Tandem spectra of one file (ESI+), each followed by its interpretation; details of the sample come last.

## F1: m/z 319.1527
**dominant [above 60% of base peak]** 319.1546 [C18H23O5+ (precursor)]
**major [25-60%]** 243.1229 [C12H19O5+]
**minor [5-25%]** 119.0853 [C9H11+] / 141.0552 [C7H9O3+] / 145.1015 [C11H13+] / 165.1126 [C7H17O4+] / 171.1169 [C13H15+] / 173.0960 [C12H13O+] / 187.0602 [C8H11O5+] / 187.1119 [C13H15O+] / 213.1271 [C15H17O+] / 245.1528 [C16H21O2+] / 255.1389 [C17H19O2+] / 259.1322 [C16H19O3+] / 273.1490 [C17H21O3+] / 274.1478 / 301.1429 [C18H21O4+] / 301.1782
Interpretation: Tentative composition C18H23O5+. Elutes at 365 s.

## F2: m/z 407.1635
**dominant [above 60% of base peak]** 407.1643 [C22H28ClO5+ (precursor)]
**major [25-60%]** 390.2244
**minor [5-25%]** 107.0858 [C8H11+] / 109.0649 [C7H9O+] / 171.1167 [C13H15+] / 177.0917 [C11H13O2+] / 255.1385 [C17H19O2+] / 267.1020 / 285.1485 [C18H21O3+] / 327.1602 [C20H23O4+] / 343.1551 [C20H23O5+] / 345.1682 [C20H25O5+] / 355.1527 / 371.1868 [C22H27O5+] / 373.1638 / 389.1569 / 389.1990 / 391.1765
Interpretation: Tentative composition C22H28ClO5+. This scan alone may not settle the call. Elutes at 365 s.

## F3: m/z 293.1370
**dominant [above 60% of base peak]** 101.0598 [C5H9O2+]
**major [25-60%]** 252.1562 / 293.1367 [C16H21O5+ (precursor)]
**minor [5-25%]** 107.0854 [C8H11+] / 119.0859 [C9H11+] / 133.1011 [C10H13+] / 173.0961 [C12H13O+] / 187.1115 [C13H15O+] / 229.1585 / 247.1331 [C15H19O3+]
**trace [below 5%]** 95.0853 [C7H11+] / 102.0630 / 159.1162 [C12H15+] / 173.1328 [C13H17+] / 229.1216 [C15H17O2+] / 275.1284 [C16H19O4+] / 275.1627 / 276.1231
Interpretation: Tentative composition C16H21O5+. This scan alone may not settle the call. Elutes at 367 s.

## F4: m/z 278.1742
**dominant [above 60% of base peak]** 81.0700 [C6H9+] / 278.1750 [C16H24NO3+ (precursor)]
**major [25-60%]** 109.0650 [C7H9O+] / 149.0231 [C8H5O3+] / 213.9225
**minor [5-25%]** 79.0545 [C6H7+] / 80.9481 / 107.0855 [C8H11+] / 119.0856 [C9H11+] / 170.1170 [C9H16NO2+] / 173.0959 [C12H13O+] / 191.1069 [C12H15O2+] / 215.1435 [C15H19O+] / 219.1387 [C14H19O2+] / 231.9340 / 233.1537 [C15H21O2+] / 261.1115 / 261.1486 [C16H21O3+]
Interpretation: The ion is C16H24NO3+. This scan alone may not settle the call. Elutes at 369 s.

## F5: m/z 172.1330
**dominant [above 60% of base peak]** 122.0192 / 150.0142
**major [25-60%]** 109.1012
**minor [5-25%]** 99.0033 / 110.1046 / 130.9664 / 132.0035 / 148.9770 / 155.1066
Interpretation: Likely formula C9H14O2 ([M+NH4]+, ion C9H18NO2+). Some main peaks are unassigned, so the spectrum may be mixed. Elutes at 372 s.

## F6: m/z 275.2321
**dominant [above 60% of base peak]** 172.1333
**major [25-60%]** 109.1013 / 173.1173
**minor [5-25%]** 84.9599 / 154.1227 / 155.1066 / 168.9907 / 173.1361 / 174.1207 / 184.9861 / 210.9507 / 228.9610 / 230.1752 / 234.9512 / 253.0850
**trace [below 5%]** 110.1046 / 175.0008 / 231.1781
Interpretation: Candidate ion formulas, none certain: C14H31N2O3+, score 0.11. Precursor loses C2H7N to 230.1752. Elutes at 374 s.

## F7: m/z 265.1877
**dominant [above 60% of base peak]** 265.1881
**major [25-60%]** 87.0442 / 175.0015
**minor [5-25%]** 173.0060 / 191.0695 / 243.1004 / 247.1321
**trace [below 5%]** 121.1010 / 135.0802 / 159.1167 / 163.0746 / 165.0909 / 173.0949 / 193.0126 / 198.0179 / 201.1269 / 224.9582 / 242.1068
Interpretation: The ion is C13H26N2NaO2+. This ion alone may not settle the call. Elutes at 375 s.

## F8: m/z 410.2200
**dominant [above 60% of base peak]** 311.1637 [C20H23O3+] / 329.1751 [C20H25O4+] / 347.1490 [C19H23O6+] / 347.1858 [C20H27O5+] / 375.1431 / 375.1848 / 393.1924 [C21H29O7+]
**major [25-60%]** 95.0857 [C7H11+] / 121.1014 [C9H13+] / 283.1323 [C18H19O3+] / 301.1435 [C18H21O4+] / 311.1294 [C19H19O4+] / 329.1374 [C19H21O5+] / 357.1331 / 357.1695 [C21H25O5+] / 393.1498
**minor [5-25%]** 107.0851 [C8H11+] / 243.1383 [C16H19O2+]
Interpretation: Likely formula C21H28O7 ([M+NH4]+, ion C21H32NO7+). Elutes at 376 s.

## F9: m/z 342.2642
**dominant [above 60% of base peak]** 342.2662 [C19H36NO4+ (precursor)]
**major [25-60%]** 123.1169 [C9H15+]
**minor [5-25%]** 81.0701 [C6H9+] / 140.1435 [C9H18N+]
**trace [below 5%]** 84.0809 [C5H10N+] / 105.0707 [C8H9+] / 107.0855 [C8H11+] / 123.0808 [C8H11O+] / 143.0857 [C11H11+] / 147.0808 [C10H11O+] / 159.1168 [C12H15+] / 201.1279 / 205.1217 / 233.1529 / 265.1436 / 301.0699 / 301.1423 / 307.1555
Interpretation: Tentative composition C19H36NO4+. Elutes at 379 s.

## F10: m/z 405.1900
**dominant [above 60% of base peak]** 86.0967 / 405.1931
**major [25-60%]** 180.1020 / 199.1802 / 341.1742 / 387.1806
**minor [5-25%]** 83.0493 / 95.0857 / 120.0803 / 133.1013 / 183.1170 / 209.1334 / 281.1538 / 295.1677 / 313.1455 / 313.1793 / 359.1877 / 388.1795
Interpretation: Candidate ion formulas, none certain: C23H25N4O3+, score 0.15. Precursor loses H2O to 387.1806, CH2O2 + H2O to 341.1742. By mass alone: 133.1013 C10H13+, 120.0803 C8H10N+, 95.0857 C7H11+, 86.0967 C5H12N+. Elutes at 380 s.

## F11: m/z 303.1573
**dominant [above 60% of base peak]** 303.1570 [C18H23O4+ (precursor)]
**major [25-60%]** 194.9408 / 285.1493 [C18H21O3+]
**minor [5-25%]** 81.0703 [C6H9+] / 90.9767 / 121.1011 [C9H13+] / 135.0803 [C9H11O+] / 159.1171 [C12H15+] / 166.9450 / 173.0972 [C12H13O+] / 183.1167 [C14H15+] / 197.0984 / 201.1280 [C14H17O+] / 212.9517 / 217.9567 / 257.1533 [C17H21O2+] / 280.0858 / 285.1168
Interpretation: Tentative composition C18H23O4+. Elutes at 380 s.

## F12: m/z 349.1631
**dominant [above 60% of base peak]** 349.1626 [C19H25O6+ (precursor)]
**major [25-60%]** 222.1372 / 257.1539 [C17H21O2+] / 285.1483 [C18H21O3+] / 303.1593 [C18H23O4+] / 315.1590 / 331.1540 [C19H23O5+]
**minor [5-25%]** 109.1013 [C8H13+] / 145.1013 [C11H13+] / 225.1275 [C16H17O+] / 229.1224 [C15H17O2+] / 243.1378 [C16H19O2+] / 287.1627 [C18H23O3+] / 313.1430 [C19H21O4+] / 331.1909 / 332.1547 / 333.1326 [C18H21O6+] / 333.1693
Interpretation: Likely formula C19H24O6 ([M+H]+, ion C19H25O6+). Elutes at 381 s.

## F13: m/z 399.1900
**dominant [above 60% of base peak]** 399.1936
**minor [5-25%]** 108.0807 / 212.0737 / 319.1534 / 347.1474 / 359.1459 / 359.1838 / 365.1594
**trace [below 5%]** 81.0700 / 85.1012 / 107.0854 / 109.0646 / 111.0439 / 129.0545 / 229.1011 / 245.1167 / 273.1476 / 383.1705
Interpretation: By mass alone: 108.0807 C7H10N+, 107.0854 C8H11+, 85.1012 C6H13+, 81.0700 C6H9+. Elutes at 382 s.

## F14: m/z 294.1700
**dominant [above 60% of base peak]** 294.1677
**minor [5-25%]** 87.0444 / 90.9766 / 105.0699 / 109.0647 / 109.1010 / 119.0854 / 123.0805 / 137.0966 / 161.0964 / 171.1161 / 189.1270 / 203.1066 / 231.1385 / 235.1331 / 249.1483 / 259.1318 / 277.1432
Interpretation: Precursor loses NH3 to 277.1432, CH3NO to 249.1483, C3H9NO2 to 203.1066. By mass alone: 137.0966 C9H13O+, 119.0854 C9H11+, 109.1010 C8H13+, 105.0699 C8H9+, 87.0444 C4H7O2+. Elutes at 382 s.

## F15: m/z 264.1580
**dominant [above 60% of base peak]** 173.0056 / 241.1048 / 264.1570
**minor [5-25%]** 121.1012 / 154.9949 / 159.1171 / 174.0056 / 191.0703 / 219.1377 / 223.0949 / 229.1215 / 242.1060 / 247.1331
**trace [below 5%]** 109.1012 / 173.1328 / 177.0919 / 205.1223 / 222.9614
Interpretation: Precursor loses NH3 to 247.1331, CH3NO to 219.1377. By mass alone: 173.1328 C13H17+, 159.1171 C12H15+, 121.1012 C9H13+, 109.1012 C8H13+. Elutes at 386 s.

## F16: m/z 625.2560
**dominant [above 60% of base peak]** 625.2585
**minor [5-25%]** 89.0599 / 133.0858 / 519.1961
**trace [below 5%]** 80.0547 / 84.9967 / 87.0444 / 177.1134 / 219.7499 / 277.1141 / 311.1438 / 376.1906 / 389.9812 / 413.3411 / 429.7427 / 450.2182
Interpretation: By mass alone: 89.0599 C4H9O2+, 87.0444 C4H7O2+. Elutes at 387 s.

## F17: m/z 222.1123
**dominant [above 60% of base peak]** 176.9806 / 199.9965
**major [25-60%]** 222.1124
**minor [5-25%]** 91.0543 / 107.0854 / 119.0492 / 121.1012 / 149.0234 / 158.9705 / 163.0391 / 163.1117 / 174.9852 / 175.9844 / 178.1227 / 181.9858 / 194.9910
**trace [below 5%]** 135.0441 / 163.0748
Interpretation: Tentative composition C12H16NO3+. This scan alone may not settle the call. Some main peaks are unassigned, so the spectrum may be mixed. Elutes at 391 s.

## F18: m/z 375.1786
**dominant [above 60% of base peak]** 375.1787 [C21H27O6+ (precursor)]
**major [25-60%]** 353.0517
**minor [5-25%]** 95.0854 [C7H11+] / 131.0851 [C10H11+] / 133.1010 [C10H13+] / 199.1122 [C14H15O+] / 251.1434 [C18H19O+] / 269.1525 [C18H21O2+] / 285.1863 [C19H25O2+] / 311.1632 [C20H23O3+] / 312.1609 / 315.1581 [C19H23O4+] / 329.1740 [C20H25O4+] / 335.0408 / 343.0730 / 357.1704 [C21H25O5+] / 358.1664 / 359.1480 [C20H23O6+]
Interpretation: The ion is C21H27O6+. This scan alone may not settle the call. Elutes at 392 s.

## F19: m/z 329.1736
**dominant [above 60% of base peak]** 313.1801
**major [25-60%]** 107.0855 [C8H11+] / 109.1014 [C8H13+] / 119.0852 [C9H11+] / 121.0651 [C8H9O+] / 157.1010 [C12H13+] / 159.0808 [C11H11O+] / 159.1167 [C12H15+] / 163.0757 [C10H11O2+] / 203.1063 [C13H15O2+] / 225.1259 / 257.1533 [C17H21O2+] / 262.1463 / 285.1484 [C18H21O3+] / 285.1834 [C19H25O2+] / 295.1682 / 313.1453 [C19H21O4+] / 314.1798
Interpretation: Tentative composition C20H25O4+. Elutes at 393 s.

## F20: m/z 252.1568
**dominant [above 60% of base peak]** 252.1577 [C12H23NNaO3+ (precursor)]
**minor [5-25%]** 104.1070 [C5H14NO+] / 121.1015 [C9H13+] / 125.0597 [C7H9O2+] / 133.1007 [C10H13+] / 147.1173 [C11H15+] / 207.1388 / 210.9501 / 217.1236 / 221.1174 / 235.1332
**trace [below 5%]** 83.0496 [C5H7O+] / 95.0854 [C7H11+] / 105.0696 [C8H9+] / 109.1014 [C8H13+] / 125.0952 [C8H13O+] / 175.1115 [C12H15O+] / 193.1225 [C12H17O2+]
Interpretation: Likely formula C12H23NO3 ([M+Na]+, ion C12H23NNaO3+). Likely class: Fatty Acyls. This ion alone may not settle the call. Elutes at 395 s.

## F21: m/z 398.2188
**dominant [above 60% of base peak]** 317.1745 [C19H25O4+] / 345.1707 [C20H25O5+] / 363.1836
**major [25-60%]** 147.0661 [C6H11O4+] / 317.1384 [C18H21O5+] / 363.1413 / 381.1936
**minor [5-25%]** 85.1013 [C6H13+] / 101.0597 [C5H9O2+] / 105.0700 [C8H9+] / 129.0544 [C6H9O3+] / 131.0855 [C10H11+] / 135.0800 [C9H11O+] / 239.1427 [C17H19O+] / 289.1420 [C17H21O4+] / 335.1459 / 335.1838 [C19H27O5+] / 357.1706
Interpretation: Likely formula C20H28O7 ([M+NH4]+, ion C20H32NO7+). This scan alone may not settle the call. Elutes at 397 s.

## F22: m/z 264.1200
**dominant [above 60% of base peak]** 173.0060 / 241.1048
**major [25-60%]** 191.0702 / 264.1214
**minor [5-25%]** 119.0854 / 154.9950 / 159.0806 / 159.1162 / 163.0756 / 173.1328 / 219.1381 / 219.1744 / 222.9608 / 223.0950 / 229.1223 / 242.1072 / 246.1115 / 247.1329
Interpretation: By mass alone: 119.0854 C9H11+. Elutes at 397 s.

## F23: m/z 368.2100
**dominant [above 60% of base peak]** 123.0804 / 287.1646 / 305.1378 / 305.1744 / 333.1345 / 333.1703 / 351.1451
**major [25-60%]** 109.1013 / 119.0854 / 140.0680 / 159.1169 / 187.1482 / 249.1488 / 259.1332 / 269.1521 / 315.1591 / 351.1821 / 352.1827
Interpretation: By mass alone: 159.1169 C12H15+, 119.0854 C9H11+, 109.1013 C8H13+. Elutes at 397 s.

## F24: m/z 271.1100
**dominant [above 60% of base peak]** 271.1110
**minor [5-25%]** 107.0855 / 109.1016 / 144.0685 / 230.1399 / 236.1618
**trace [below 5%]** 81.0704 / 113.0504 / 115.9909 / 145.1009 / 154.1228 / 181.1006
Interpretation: By mass alone: 145.1009 C11H13+, 109.1016 C8H13+, 107.0855 C8H11+, 81.0704 C6H9+. Elutes at 398 s.

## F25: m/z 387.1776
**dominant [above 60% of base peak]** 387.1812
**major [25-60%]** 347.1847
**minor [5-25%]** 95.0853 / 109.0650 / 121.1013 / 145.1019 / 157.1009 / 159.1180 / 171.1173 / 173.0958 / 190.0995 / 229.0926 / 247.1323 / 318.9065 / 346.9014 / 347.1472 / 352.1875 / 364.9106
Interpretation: By mass alone: 171.1173 C13H15+, 157.1009 C12H13+, 145.1019 C11H13+, 121.1013 C9H13+, 95.0853 C7H11+. Elutes at 399 s.

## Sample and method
Source given for the study: environmental samples
MS platform: Q Exactive
Preparation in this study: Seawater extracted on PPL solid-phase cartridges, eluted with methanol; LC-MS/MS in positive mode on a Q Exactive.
Method: positive mode
Material: seawater dissolved organic matter
Extract: PPL solid-phase extraction
Project: Marine DOM Hawaii K-Bay Survey
